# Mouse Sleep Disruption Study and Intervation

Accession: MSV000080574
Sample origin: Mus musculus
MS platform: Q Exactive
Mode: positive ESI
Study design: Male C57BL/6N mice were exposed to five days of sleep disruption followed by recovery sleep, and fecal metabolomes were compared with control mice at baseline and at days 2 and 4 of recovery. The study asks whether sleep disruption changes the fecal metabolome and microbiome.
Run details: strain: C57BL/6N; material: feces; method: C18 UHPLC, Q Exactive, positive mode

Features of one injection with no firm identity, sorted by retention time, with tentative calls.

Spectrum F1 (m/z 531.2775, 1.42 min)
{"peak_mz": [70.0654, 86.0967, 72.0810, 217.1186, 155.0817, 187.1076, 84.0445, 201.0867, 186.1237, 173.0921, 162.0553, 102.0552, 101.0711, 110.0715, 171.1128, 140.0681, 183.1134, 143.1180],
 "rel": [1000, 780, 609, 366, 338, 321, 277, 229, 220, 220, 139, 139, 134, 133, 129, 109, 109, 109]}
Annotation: C22H39N6O9+; most likely C22H38N6O9 as [M+H]+. No structure assigned. Class: Polypeptides. A better scan would help confirm this.
Fragment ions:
m/z 201.0867 C8H13N2O4+
m/z 187.1076 C8H15N2O3+
m/z 186.1237 C8H16N3O2+
m/z 183.1134 C9H15N2O2+
m/z 173.0921 C7H13N2O3+
m/z 171.1128 C8H15N2O2+
m/z 162.0553 C9H8NO2+
m/z 155.0817 C7H11N2O2+
m/z 143.1180 C7H15N2O+
m/z 110.0715 C5H8N3+
m/z 102.0552 C4H8NO2+
m/z 101.0711 C4H9N2O+
m/z 86.0967 C5H12N+
m/z 84.0445 C4H6NO+
m/z 72.0810 C4H10N+
m/z 70.0654 C4H8N+

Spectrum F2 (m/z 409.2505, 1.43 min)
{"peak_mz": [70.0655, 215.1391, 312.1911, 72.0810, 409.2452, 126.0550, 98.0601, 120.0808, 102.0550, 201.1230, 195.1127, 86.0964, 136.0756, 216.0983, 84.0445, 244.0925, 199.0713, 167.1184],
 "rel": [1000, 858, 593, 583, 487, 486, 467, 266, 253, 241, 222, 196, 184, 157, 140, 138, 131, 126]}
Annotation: Fragments with one fitting formula: 167.1184 C9H15N2O+, 102.0550 C4H8NO2+, 86.0964 C5H12N+, 84.0445 C4H6NO+, 72.0810 C4H10N+, 70.0655 C4H8N+. Possible markers: 86.0964 (leucine or isoleucine immonium), 70.0655 (proline immonium).

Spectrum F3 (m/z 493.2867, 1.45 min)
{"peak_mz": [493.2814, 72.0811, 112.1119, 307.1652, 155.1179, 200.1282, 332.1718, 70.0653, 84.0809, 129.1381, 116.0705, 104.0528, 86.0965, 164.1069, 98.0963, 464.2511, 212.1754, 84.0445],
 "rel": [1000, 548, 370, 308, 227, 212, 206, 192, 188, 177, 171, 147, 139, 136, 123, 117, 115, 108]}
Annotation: Fragments with one fitting formula: 129.1381 C7H17N2+, 116.0705 C5H10NO2+, 112.1119 C7H14N+, 98.0963 C6H12N+, 86.0965 C5H12N+, 84.0809 C5H10N+, 84.0445 C4H6NO+, 72.0811 C4H10N+, 70.0653 C4H8N+. Possible markers: 86.0965 (leucine or isoleucine immonium), 84.0809 (lysine or pipecolate immonium), 84.0445 (glutamate or glutamine fragment).
